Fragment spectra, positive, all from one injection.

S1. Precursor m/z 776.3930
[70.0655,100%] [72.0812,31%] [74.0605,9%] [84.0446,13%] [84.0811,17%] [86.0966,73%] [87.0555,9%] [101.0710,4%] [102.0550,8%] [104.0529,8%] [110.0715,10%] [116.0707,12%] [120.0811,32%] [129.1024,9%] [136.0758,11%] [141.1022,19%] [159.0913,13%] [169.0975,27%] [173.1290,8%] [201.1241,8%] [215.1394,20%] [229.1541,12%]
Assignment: Small ions: 86.0966 C5H12N+, 72.0812 C4H10N+, 70.0655 C4H8N+. Commonly read as 86.0966 (leucine or isoleucine immonium), 70.0655 (proline immonium), though other structures fit. Eluted at 146 s.

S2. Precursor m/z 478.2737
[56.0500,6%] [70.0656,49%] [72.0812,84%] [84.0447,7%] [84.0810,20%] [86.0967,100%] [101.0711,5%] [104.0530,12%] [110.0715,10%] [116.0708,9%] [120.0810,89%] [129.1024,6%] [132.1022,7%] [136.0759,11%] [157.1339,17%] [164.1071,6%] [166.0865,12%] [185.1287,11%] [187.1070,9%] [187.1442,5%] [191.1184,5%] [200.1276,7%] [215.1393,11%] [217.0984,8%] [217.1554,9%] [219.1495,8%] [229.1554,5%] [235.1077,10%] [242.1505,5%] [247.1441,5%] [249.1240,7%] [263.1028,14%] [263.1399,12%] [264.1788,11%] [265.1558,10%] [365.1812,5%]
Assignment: Small ions: 86.0967 C5H12N+, 72.0812 C4H10N+, 70.0656 C4H8N+. Commonly read as 86.0967 (leucine or isoleucine immonium), 70.0656 (proline immonium), though other structures fit. Tentative formulas, best first: C25H40N3O4S+, score 0.10. Eluted at 146 s.

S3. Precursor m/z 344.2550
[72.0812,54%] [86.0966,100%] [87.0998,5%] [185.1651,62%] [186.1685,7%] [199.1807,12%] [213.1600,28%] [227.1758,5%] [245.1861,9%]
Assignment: [M+H]+ of C17H33N3O4; a weak lead is Val-Leu-Ile, CCC(C)C(NC(=O)C(CC(C)C)NC(=O)C(N)C(C)C)C(=O)O or something close to it. Class: Polypeptides. Confidence 0.52. Eluted at 146 s.
Ranked candidates for C17H33N3O4 [M+H]+: 6% Val-Ile-Ile, CCC(C)C(NC(=O)C(NC(=O)C(N)C(C)C)C(C)CC)C(=O)O | 4% Val-Ile-Leu, CCC(C)C(NC(=O)C(N)C(C)C)C(=O)NC(CC(C)C)C(=O)O | 3% Val-Leu-Ile, CCC(C)C(NC(=O)C(CC(C)C)NC(=O)C(N)C(C)C)C(=O)O | 87% not listed

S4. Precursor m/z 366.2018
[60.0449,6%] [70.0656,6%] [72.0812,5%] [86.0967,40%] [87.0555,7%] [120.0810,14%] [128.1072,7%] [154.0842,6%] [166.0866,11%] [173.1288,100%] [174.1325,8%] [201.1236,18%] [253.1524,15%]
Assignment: [M+H]+ of C18H27N3O5; a weak lead is Ser-Leu-Phe, CC(C)CC(NC(=O)C(N)CO)C(=O)NC(Cc1ccccc1)C(=O)O or something close to it. Class: Polypeptides. Confidence 0.53. Eluted at 146 s.
Ranked candidates for C18H27N3O5 [M+H]+: 26% Ser-Leu-Phe, CC(C)CC(NC(=O)C(N)CO)C(=O)NC(Cc1ccccc1)C(=O)O | 7% Ser-Ile-Phe, CCC(C)C(NC(=O)C(N)CO)C(=O)NC(Cc1ccccc1)C(=O)O | 67% not listed

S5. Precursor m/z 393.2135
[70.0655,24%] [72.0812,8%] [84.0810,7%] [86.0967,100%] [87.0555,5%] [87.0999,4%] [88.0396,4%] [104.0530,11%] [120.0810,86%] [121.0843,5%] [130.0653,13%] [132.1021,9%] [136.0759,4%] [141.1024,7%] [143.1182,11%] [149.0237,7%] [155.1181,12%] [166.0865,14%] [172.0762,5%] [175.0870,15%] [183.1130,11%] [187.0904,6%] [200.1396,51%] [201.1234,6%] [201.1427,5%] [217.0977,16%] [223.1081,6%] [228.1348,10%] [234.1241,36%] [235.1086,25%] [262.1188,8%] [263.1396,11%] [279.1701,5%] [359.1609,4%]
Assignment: [M+H]+ of C19H28N4O5; a weak lead is Asn-Phe-Leu, CC(C)CC(NC(=O)C(Cc1ccccc1)NC(=O)C(N)CC(N)=O)C(=O)O or something close to it. Class: Polypeptides. Confidence 0.52. Eluted at 147 s.
Ranked candidates for C19H28N4O5 [M+H]+: 32% Asn-Phe-Leu, CC(C)CC(NC(=O)C(Cc1ccccc1)NC(=O)C(N)CC(N)=O)C(=O)O | 9% Asn-Phe-Ile, CCC(C)C(NC(=O)C(Cc1ccccc1)NC(=O)C(N)CC(N)=O)C(=O)O | 59% not listed

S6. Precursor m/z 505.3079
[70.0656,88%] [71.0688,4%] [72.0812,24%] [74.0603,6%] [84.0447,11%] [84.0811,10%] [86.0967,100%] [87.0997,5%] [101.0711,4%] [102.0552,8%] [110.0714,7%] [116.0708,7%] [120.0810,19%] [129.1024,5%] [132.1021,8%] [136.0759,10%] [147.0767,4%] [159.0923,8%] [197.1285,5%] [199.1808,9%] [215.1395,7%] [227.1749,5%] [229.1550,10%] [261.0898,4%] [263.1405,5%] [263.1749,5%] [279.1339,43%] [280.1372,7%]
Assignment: Small ions: 86.0967 C5H12N+, 72.0812 C4H10N+, 70.0656 C4H8N+. Commonly read as 86.0967 (leucine or isoleucine immonium), 70.0656 (proline immonium), though other structures fit. Tentative formulas, best first: C28H45N2O4S+, score 0.10. Eluted at 147 s.

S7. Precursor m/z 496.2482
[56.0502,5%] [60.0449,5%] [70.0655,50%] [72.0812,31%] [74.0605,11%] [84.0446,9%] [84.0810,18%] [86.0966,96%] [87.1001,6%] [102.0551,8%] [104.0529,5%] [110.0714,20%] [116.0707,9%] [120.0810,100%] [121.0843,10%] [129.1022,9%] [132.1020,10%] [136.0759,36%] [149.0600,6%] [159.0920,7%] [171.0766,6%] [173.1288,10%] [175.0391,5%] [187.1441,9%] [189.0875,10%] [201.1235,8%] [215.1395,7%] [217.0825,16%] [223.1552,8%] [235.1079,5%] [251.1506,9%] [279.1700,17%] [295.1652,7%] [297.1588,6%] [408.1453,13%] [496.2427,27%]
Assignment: Small ions: 86.0966 C5H12N+, 72.0812 C4H10N+, 70.0655 C4H8N+. Commonly read as 86.0966 (leucine or isoleucine immonium), 70.0655 (proline immonium), though other structures fit. Eluted at 148 s.

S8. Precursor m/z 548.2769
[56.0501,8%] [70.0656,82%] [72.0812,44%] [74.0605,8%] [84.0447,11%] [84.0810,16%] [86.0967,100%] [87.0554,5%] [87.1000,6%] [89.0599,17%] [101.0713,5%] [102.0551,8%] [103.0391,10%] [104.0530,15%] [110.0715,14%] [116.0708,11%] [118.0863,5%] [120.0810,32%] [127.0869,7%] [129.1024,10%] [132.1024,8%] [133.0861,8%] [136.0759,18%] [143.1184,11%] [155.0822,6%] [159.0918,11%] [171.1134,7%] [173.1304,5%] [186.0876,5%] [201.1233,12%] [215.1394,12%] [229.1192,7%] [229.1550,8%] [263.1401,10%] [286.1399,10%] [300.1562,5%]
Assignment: Small ions: 86.0967 C5H12N+, 72.0812 C4H10N+, 70.0656 C4H8N+. Commonly read as 86.0967 (leucine or isoleucine immonium), 70.0656 (proline immonium), though other structures fit. Eluted at 148 s.

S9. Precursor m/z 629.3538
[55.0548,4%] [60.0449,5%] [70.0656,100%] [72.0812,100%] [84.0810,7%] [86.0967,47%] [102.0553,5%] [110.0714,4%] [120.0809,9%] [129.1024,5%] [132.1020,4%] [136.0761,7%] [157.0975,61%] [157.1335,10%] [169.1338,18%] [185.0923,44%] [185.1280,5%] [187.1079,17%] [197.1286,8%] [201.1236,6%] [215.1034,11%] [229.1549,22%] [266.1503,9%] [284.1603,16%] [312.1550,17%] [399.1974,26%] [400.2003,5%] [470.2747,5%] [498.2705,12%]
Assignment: Tentative composition C28H49N6O10+. Another ion of the same compound would help confirm this. Confidence 0.61. Eluted at 148 s.

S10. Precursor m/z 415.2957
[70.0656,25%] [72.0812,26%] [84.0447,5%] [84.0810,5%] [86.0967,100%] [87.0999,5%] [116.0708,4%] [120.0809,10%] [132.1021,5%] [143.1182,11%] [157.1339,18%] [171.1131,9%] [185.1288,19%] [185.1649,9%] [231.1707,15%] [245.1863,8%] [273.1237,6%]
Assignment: Small ions: 86.0967 C5H12N+, 72.0812 C4H10N+, 70.0656 C4H8N+. Commonly read as 86.0967 (leucine or isoleucine immonium), 70.0656 (proline immonium), though other structures fit. Tentative formulas, best first: C25H39N2O3+, score 0.38. Eluted at 149 s.

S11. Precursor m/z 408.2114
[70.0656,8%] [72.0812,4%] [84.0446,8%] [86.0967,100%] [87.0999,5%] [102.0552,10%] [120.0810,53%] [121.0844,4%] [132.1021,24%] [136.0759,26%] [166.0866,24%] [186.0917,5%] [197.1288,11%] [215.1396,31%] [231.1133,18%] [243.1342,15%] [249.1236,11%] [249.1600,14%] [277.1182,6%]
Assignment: [M+H]+ of C20H29N3O6; a weak lead is Ile-Glu-Phe, CCC(C)C(N)C(=O)NC(CCC(=O)O)C(=O)NC(Cc1ccccc1)C(=O)O or something close to it. Confidence 0.52. Eluted at 149 s.
Ranked candidates for C20H29N3O6 [M+H]+: 34% Ile-Glu-Phe, CCC(C)C(N)C(=O)NC(CCC(=O)O)C(=O)NC(Cc1ccccc1)C(=O)O | 9% Leu-Glu-Phe, CC(C)CC(N)C(=O)NC(CCC(=O)O)C(=O)NC(Cc1ccccc1)C(=O)O | 4% Glu-Ile-Phe, CCC(C)C(NC(=O)C(N)CCC(=O)O)C(=O)NC(Cc1ccccc1)C(=O)O | 53% not listed

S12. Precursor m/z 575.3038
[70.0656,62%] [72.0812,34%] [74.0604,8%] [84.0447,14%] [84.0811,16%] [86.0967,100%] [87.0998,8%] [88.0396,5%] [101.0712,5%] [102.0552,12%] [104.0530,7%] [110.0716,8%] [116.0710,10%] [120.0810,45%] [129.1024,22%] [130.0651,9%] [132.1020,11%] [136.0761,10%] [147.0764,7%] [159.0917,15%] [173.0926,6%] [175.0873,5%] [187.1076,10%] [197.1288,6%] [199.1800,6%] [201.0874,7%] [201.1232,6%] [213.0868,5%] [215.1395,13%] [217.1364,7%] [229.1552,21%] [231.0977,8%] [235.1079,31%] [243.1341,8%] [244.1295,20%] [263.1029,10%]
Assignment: Small ions: 86.0967 C5H12N+, 72.0812 C4H10N+, 70.0656 C4H8N+. Commonly read as 86.0967 (leucine or isoleucine immonium), 70.0656 (proline immonium), though other structures fit. Eluted at 149 s.

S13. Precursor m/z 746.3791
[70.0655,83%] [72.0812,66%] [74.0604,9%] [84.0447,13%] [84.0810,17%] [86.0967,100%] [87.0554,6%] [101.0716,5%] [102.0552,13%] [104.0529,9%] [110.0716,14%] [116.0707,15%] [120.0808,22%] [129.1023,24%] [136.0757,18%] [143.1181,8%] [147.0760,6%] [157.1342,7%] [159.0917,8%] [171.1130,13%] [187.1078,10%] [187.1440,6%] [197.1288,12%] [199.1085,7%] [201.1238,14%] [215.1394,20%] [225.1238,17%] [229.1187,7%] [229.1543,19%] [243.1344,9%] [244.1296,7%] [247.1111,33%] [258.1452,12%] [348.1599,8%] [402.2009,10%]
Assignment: Tentative composition C32H56N7O11S+. Confidence 0.52. Eluted at 149 s.

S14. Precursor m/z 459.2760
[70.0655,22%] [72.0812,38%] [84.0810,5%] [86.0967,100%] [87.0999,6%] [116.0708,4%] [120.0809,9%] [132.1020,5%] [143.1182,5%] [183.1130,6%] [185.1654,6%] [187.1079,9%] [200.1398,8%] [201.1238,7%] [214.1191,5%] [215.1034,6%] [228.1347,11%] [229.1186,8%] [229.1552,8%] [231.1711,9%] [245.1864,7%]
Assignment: Small ions: 86.0967 C5H12N+, 72.0812 C4H10N+, 70.0655 C4H8N+. Commonly read as 86.0967 (leucine or isoleucine immonium), 70.0655 (proline immonium), though other structures fit. Eluted at 150 s.

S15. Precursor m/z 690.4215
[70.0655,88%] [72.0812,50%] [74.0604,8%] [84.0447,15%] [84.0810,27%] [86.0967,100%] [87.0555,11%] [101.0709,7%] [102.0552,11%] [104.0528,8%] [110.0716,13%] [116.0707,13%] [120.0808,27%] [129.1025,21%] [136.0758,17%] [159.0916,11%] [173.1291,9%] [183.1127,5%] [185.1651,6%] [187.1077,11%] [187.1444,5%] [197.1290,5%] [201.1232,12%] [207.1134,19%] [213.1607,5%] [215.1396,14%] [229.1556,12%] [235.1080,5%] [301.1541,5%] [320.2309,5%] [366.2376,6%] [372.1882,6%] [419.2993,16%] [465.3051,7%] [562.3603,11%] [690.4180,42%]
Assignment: C32H57N7NaO8+; most likely C32H57N7O8 as [M+Na]+. No structure assigned. Another ion of the same compound would help confirm this. Confidence 0.83. Eluted at 150 s.

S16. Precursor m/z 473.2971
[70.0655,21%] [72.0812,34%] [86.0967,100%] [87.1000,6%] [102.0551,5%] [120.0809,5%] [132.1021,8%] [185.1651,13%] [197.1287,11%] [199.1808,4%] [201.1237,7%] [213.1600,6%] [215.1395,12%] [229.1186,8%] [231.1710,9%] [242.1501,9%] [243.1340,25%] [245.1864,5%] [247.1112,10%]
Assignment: Tentative composition C22H41N4O7+. Confidence 0.76. Eluted at 151 s.

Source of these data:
Source: Mus musculus
Instrument: QExactive
Strain: DBA/2J
Time: 2 weeks
Material: feces
Data set: Mouse Paroxetine administration
